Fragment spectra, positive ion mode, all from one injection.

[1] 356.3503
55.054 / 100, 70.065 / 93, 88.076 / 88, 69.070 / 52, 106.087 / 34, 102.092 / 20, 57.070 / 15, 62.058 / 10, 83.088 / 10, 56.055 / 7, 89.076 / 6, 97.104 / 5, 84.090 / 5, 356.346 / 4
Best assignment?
Likely n-oleyldiethanolamine, CCCCCCCCC=CCCCCCCCCN(CCO)CCO or a close isomer (C22H45NO2, [M+H]+). Retention 2.6 min.
Peaks:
- m/z 106.087 C4H12NO2+
- m/z 102.092 C5H12NO+
- m/z 88.076 C4H10NO+
- m/z 70.065 C4H8N+
- m/z 69.070 C5H9+
- m/z 62.058 C2H8NO+
- m/z 57.070 C4H9+
- m/z 55.054 C4H7+
Candidates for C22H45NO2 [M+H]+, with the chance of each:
- n-oleyldiethanolamine, CCCCCCCCC=CCCCCCCCCN(CCO)CCO, p=0.70
- none of these, p=0.30

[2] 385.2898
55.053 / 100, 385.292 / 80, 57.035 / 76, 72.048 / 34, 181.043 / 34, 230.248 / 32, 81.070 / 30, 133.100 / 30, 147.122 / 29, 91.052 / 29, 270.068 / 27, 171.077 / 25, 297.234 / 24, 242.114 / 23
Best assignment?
Best ion formula, uncertain: C20H42NaO5+. Another ion of the same compound would help confirm this. Retention 2.6 min.

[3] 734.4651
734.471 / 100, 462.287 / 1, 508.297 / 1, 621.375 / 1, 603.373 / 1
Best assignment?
Best ion formula, uncertain: C36H65N5NaO9+. Retention 2.7 min.
Candidates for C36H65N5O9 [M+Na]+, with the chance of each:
- CCCCCCCCCC1OC(=O)C(C(C)CC)NC(=O)C(CC(C)C)NC(=O)C(C(C)O)NC(=O)C(CO)NC(=O)C(CC(C)C)NC1=O, p=0.12
- none of these, p=0.88

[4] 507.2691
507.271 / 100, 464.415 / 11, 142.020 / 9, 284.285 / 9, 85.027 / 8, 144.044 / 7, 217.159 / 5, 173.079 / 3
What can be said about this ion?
Best ion formula, uncertain: C29H40NaO6+. A better scan would help confirm this. Retention 2.7 min.

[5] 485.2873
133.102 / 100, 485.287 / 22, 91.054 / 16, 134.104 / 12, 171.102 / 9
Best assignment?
Tentatively CCCc1ccc(C2OC(C(O)CO)C3OC(c4ccc(CCC)cc4)OC(CCC)C3O2)cc1 (C29H40O6, [M+H]+). A better scan would help confirm this. Retention 2.7 min.
Peaks:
- m/z 485.287 precursor
- m/z 171.102 C9H15O3+
- m/z 133.102 C10H13+
- m/z 91.054 C7H7+
Candidates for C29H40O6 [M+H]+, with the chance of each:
- CCCc1ccc(C2OC(C(O)CO)C3OC(c4ccc(CCC)cc4)OC(CCC)C3O2)cc1, p=0.52
- none of these, p=0.48

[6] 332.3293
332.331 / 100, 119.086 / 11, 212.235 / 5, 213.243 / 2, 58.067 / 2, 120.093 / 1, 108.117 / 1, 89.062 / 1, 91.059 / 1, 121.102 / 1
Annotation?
Likely dodecyl-[(4-ethylphenyl)methyl]-dimethylazanium, CCCCCCCCCCCC[N+](C)(C)Cc1ccc(CC)cc1 or a close isomer (C23H42N, [M]+). Retention 2.7 min.
Peaks:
- m/z 332.331 precursor
- m/z 212.235 C14H30N+
- m/z 121.102 C9H13+
- m/z 119.086 C9H11+
Candidates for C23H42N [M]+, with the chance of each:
- dodecyl-[(4-ethylphenyl)methyl]-dimethylazanium, CCCCCCCCCCCC[N+](C)(C)Cc1ccc(CC)cc1, p=0.71
- none of these, p=0.29

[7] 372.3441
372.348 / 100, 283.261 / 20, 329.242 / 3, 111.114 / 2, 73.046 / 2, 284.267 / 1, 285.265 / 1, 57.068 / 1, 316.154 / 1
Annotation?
Best ion formula, uncertain: C22H46NO3+. A better scan would help confirm this. Retention 2.7 min.
Peaks:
- m/z 372.348 precursor
- m/z 283.261 C18H35O2+ (C4H11NO lost)

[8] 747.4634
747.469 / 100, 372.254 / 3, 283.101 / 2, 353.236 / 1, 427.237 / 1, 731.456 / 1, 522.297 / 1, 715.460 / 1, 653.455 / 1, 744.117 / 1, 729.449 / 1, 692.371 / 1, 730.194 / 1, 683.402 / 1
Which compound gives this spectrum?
Ion formula C40H68NaO11+; adduct and structure open. A better scan would help confirm this. Retention 2.8 min.

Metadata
Organism or sample type: Antarctic bacteria
MS platform: Agilent QTOF
Study design: Antarctic bacterial strains were grown in several culture media and exposed to elicitors (sodium nitroprusside, lipopolysaccharide, coculture) to activate silent secondary metabolite production. Ethyl acetate extracts were profiled by LC-QTOF-MS/MS and molecular networking, with uninoculated media as controls.
Treatment: sodium nitroprusside (SNP)
Medium: CGA
Title: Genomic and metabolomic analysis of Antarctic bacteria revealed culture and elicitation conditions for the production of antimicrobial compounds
